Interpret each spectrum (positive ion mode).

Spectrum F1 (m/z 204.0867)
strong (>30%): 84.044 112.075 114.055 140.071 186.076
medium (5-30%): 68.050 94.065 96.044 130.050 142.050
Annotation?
[M+H]+ of C8H13NO5; best candidate, uncertain: 1-(2,3-dihydroxypropyl)-5-oxopyrrolidine-2-carboxylic acid, O=C(O)C1CCC(=O)N1CC(O)CO. Class: Carboxylic acids and derivatives. Estimated probability 0.52. Observed at 27 s.
Chance of each structure for C8H13NO5 [M+H]+: 52% 1-(2,3-dihydroxypropyl)-5-oxopyrrolidine-2-carboxylic acid, O=C(O)C1CCC(=O)N1CC(O)CO | 4% 3-hydroxy-2-(4-hydroxy-2-oxopyrrolidin-1-yl)butanoic acid, CC(O)C(C(=O)O)N1CC(O)CC1=O | 3% O=C(O)CN1C(=O)CCC1C(O)CO (in silico) | 41% none of these
Annotated peaks: m/z 186.076 C8H12NO4+ (H2O lost) | m/z 142.050 C6H8NO3+ (C2H6O2 lost) | m/z 140.071 C7H10NO2+ (CH2O2 + H2O lost) | m/z 130.050 C5H8NO3+ (C3H6O2 lost) | m/z 114.055 C5H8NO2+ (C3H6O3 lost) | m/z 112.075 C6H10NO+ (C2H4O4 lost) | m/z 96.044 C5H6NO+ (C3H8O4 lost) | m/z 94.065 C6H8N+ (C2H6O5 lost) | m/z 84.044 C4H6NO+ (C4H8O4 lost) | m/z 68.050 C4H6N+ (C4H8O5 lost)

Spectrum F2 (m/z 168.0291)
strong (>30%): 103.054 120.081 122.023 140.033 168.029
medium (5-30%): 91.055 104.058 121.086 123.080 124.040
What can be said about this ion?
Ion C7H6NO4+, likely [M+H]+ of C7H5NO4; structure open. Much of the strong signal is not assigned to this ion. Observed at 34 s.

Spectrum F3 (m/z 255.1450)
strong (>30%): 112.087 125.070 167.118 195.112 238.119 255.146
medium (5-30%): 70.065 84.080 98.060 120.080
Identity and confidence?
Ion formula probably C11H19N4O3+. This scan alone may not settle the call. Estimated probability 0.88. Observed at 36 s.
Chance of each structure for C11H18N4O3 [M+H]+: 10% NC(O)=NCCCC1NC(=O)C2CCCN2C1=O (in silico) | 90% none of these
Annotated peaks: m/z 238.119 C11H16N3O3+ (NH3 lost) | m/z 195.112 C10H15N2O2+ (CH4N2O lost) | m/z 167.118 C9H15N2O+ (C2H4N2O2 lost) | m/z 125.070 C6H9N2O+ (C5H10N2O2 lost) | m/z 120.080 C8H10N+ (C3H9N3O3 lost) | m/z 112.087 C5H10N3+ (C6H9NO3 lost) | m/z 98.060 C5H8NO+ (C6H11N3O2 lost) | m/z 84.080 C5H10N+ (C6H9N3O3 lost) | m/z 70.065 C4H8N+ (C7H11N3O3 lost)

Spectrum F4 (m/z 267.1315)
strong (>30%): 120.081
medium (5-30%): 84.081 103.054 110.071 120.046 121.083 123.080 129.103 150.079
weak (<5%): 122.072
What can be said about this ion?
Ion C11H20N2NaO4+, likely [M+Na]+ of C11H20N2O4; structure open. Another ion of the same compound would help confirm this. Estimated probability 0.75. Observed at 36 s.
Annotated peaks: m/z 129.103 C6H13N2O+ (C5H7NaO3 lost) | m/z 120.081 C8H10N+ (C3H10NNaO4 lost) | m/z 120.046 C7H6NO+ (C4H14NNaO3 lost) | m/z 103.054 C8H7+ (C3H13N2NaO4 lost) | m/z 84.081 C5H10N+ (C6H10NNaO4 lost)

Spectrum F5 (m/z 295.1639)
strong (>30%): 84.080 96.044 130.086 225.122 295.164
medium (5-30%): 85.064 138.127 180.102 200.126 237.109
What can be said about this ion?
Ion formula probably C15H23N2O4+. Class: Carboxylic acids and derivatives. This scan alone may not settle the call. Estimated probability 0.89. Observed at 50 s.
Annotated peaks: m/z 295.164 precursor | m/z 237.109 C13H17O4+ (C2H6N2 lost) | m/z 225.122 C11H17N2O3+ (C4H6O lost) | m/z 200.126 C10H18NO3+ (C5H5NO lost) | m/z 180.102 C10H14NO2+ (C5H9NO2 lost) | m/z 138.127 C9H16N+ (C6H7NO4 lost) | m/z 130.086 C6H12NO2+ (C9H11NO2 lost) | m/z 96.044 C5H6NO+ (C10H17NO3 lost) | m/z 85.064 C5H9O+ | m/z 84.080 C5H10N+

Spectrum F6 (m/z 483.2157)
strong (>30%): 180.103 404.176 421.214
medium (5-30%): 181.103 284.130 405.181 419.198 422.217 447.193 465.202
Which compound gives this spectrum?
Ion C26H31N2O7+, likely [M+H]+ of C26H30N2O7; structure open. Estimated probability 0.88. Observed at 209 s.
Annotated peaks: m/z 465.202 C26H29N2O6+ (H2O lost) | m/z 447.193 C26H27N2O5+ (2 H2O lost) | m/z 421.214 C25H29N2O4+ (CH2O3 lost) | m/z 419.198 C25H27N2O4+ (CH2O2 + H2O lost) | m/z 181.103 C14H13+ | m/z 180.103 C10H14NO2+

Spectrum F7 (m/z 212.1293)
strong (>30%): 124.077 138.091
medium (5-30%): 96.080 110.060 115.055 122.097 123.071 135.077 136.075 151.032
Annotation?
Ion C11H18NO3+, likely [M+H]+ of C11H17NO3; structure open. Estimated probability 0.84. Observed at 210 s.
Annotated peaks: m/z 138.091 C8H12NO+ (C3H6O2 lost) | m/z 136.075 C8H10NO+ (C3H8O2 lost) | m/z 124.077 C7H10NO+ (C4H8O2 lost) | m/z 122.097 C8H12N+ (C3H6O3 lost) | m/z 115.055 C9H7+ (C2H11NO3 lost) | m/z 110.060 C6H8NO+ (C5H10O2 lost) | m/z 96.080 C6H10N+ (C5H8O3 lost)

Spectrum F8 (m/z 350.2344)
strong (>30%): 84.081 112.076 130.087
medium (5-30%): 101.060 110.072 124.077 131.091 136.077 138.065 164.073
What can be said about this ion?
Ion formula probably C20H32NO4+. Estimated probability 0.71. Observed at 221 s.
Chance of each structure for C20H31NO4 [M+H]+: 15% CC1CCCC2(C)CC3OC(=O)C(CN(C)CC4OCCO4)C3C=C12 | 15% C=C1CCCC2(C)CC3OC(=O)C(CN(C)CC4OCCO4)C3CC12 | 15% CC1=C2CC3C(CC2(C)CCC1)OC(=O)C3CN(C)CC1OCCO1 | 55% none of these
Annotated peaks: m/z 136.077 C8H10NO+ | m/z 130.087 C6H12NO2+ | m/z 112.076 C6H10NO+ | m/z 101.060 C5H9O2+ | m/z 84.081 C5H10N+

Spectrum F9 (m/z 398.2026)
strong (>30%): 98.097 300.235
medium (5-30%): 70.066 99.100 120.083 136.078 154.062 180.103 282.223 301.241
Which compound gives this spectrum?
Ion formula probably C16H32NO10+. The call may need more than this one scan. Estimated probability 0.64. Observed at 224 s.
Annotated peaks: m/z 180.103 C10H14NO2+

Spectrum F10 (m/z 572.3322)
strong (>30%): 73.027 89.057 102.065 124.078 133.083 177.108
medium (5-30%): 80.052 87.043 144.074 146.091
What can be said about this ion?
Ion formula probably C25H50NO13+. The call may need more than this one scan. Much of the strong signal is not assigned to this ion. Observed at 308 s.

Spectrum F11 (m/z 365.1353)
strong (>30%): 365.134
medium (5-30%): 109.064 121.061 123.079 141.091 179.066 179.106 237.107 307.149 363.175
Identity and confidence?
[M+Na]+ of C20H22O5; best candidate, uncertain: Di(propylene glycol) dibenzoate, CC(COCC(C)OC(=O)c1ccccc1)OC(=O)c1ccccc1. Class: Benzene and substituted derivatives. Another ion of the same compound would help confirm this. Estimated probability 0.55. Observed at 397 s.
Annotated peaks: m/z 365.134 precursor | m/z 179.066 C8H12NaO3+ (C12H10O2 lost) | m/z 141.091 C8H13O2+ | m/z 121.061 C6H10NaO+

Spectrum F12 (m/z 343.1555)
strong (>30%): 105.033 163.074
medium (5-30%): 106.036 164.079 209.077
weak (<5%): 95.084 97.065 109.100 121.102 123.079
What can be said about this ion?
[M+H]+ of C20H22O5; best candidate, uncertain: Di(propylene glycol) dibenzoate, CC(COCC(C)OC(=O)c1ccccc1)OC(=O)c1ccccc1. Estimated probability 0.58. Observed at 402 s.
Chance of each structure for C20H22O5 [M+H]+: 58% Di(propylene glycol) dibenzoate, CC(COCC(C)OC(=O)c1ccccc1)OC(=O)c1ccccc1 | 11% 2-(2-benzoyloxypropoxy)propyl benzoate, CC(COC(=O)c1ccccc1)OCC(C)OC(=O)c1ccccc1 | 10% 3-(3-benzoyloxypropoxy)propyl benzoate, O=C(OCCCOCCCOC(=O)c1ccccc1)c1ccccc1 | 9% 2-(1-benzoyloxypropan-2-yloxy)propyl benzoate, CC(COC(=O)c1ccccc1)OC(C)COC(=O)c1ccccc1 | 12% none of these
Annotated peaks: m/z 163.074 C10H11O2+ (C10H12O3 lost) | m/z 105.033 C7H5O+ | m/z 97.065 C6H9O+

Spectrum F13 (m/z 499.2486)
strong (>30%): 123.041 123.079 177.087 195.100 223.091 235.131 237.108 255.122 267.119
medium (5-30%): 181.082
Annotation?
Ion formula probably C23H40NaO10+. Estimated probability 0.56. Observed at 446 s.
Annotated peaks: m/z 237.108 C11H18NaO4+ | m/z 223.091 C10H16NaO4+ | m/z 181.082 C8H14NaO3+ | m/z 177.087 C9H14NaO2+ | m/z 123.041 C5H8NaO2+

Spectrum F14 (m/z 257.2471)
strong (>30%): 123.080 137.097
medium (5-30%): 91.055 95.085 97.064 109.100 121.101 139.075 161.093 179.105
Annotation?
Ion C16H33O2+, likely [M+H]+ of C16H32O2; structure open. Observed at 495 s.

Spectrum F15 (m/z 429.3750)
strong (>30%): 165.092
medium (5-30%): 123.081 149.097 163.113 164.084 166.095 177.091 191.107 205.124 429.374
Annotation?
Ion formula probably C29H49O2+. Class: Prenol lipids. Estimated probability 0.69. Observed at 637 s.
Chance of each structure for C29H48O2 [M+H]+: 24% C=C(C)CCCC(C)CCCC(C)CCCC1(C)CCc2c(C)c(O)c(C)c(C)c2O1 | 76% none of these
Annotated peaks: m/z 429.374 precursor | m/z 205.124 C13H17O2+ | m/z 191.107 C12H15O2+ | m/z 177.091 C11H13O2+ | m/z 165.092 C10H13O2+ | m/z 163.113 C11H15O+ | m/z 149.097 C10H13O+

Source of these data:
Organism or sample type: Homo sapiens
Instrument: maXis
Material: feces (swab extract)
Method: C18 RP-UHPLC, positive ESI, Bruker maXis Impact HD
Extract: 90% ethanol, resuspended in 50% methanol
Dataset: feeding study
Tags: human, fecal, swab wash test
